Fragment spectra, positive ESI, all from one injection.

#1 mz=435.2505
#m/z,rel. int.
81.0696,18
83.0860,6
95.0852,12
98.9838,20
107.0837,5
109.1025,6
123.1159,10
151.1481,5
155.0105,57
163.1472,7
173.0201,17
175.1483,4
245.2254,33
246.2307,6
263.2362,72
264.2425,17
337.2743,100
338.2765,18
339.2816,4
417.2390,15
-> A weak lead: LPA 18:2, C21H39O7P, [M+H]+. Elutes at 8.2 min.
Peak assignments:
  417.2390 C21H38O6P+ loss of H2O
  337.2743 C21H37O3+ loss of H3PO4
  263.2362 C18H31O+
  175.1483 C13H19+
  173.0201 C3H10O6P+
  163.1472 C12H19+
  155.0105 C3H8O5P+
  151.1481 C11H19+
  123.1159 C9H15+
  98.9838 H4O4P+
  95.0852 C7H11+
  83.0860 C6H11+
  81.0696 C6H9+

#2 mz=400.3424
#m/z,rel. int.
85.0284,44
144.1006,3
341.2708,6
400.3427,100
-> The ion is C23H46NO4+. Class: Fatty Acyls. A better scan would help confirm this. Elutes at 8.2 min.
Peak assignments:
  400.3427 C23H46NO4+ precursor
  85.0284 C4H5O2+

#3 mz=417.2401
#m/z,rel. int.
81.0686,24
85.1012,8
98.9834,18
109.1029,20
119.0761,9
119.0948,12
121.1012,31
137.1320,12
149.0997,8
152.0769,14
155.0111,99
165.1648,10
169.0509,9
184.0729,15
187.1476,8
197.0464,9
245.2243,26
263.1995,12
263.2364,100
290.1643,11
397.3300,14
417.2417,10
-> Ion formula probably C21H38O6P+. Elutes at 8.2 min.
Chance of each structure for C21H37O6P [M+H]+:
  CPA(18:2(9Z,12Z)/0:0), CCCCCC=CCC=CCCCCCCCC(=O)OCC1COP(=O)(O)O1 0.22
  1-O-(9Z,12Z,15Z)-octadecatrienylglycerone 3-phosphate, CCC=CCC=CCC=CCCCCCCCCOCC(=O)COP(=O)(O)O 0.05
  not listed 0.73
Peak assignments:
  417.2417 C21H38O6P+ precursor
  263.2364 C18H31O+
  187.1476 C14H19+
  155.0111 C3H8O5P+
  137.1320 C10H17+
  121.1012 C9H13+
  98.9834 H4O4P+
  85.1012 C6H13+

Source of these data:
Organism or sample type: Homo sapiens
Mass spectrometer: maXis 4G
Study design: Blood plasma from a twin cohort with healthy individuals and patients with liver cirrhosis (NAFLD), plus mouse samples from germ-free and specific-pathogen-free animals, profiled by untargeted LC-MS metabolomics. The design supports comparing cirrhosis with healthy plasma.
Preparation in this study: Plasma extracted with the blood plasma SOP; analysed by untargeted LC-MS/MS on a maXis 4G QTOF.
Material: blood plasma
Clinical group: healthy
Project: Nobel twin study blood plasma
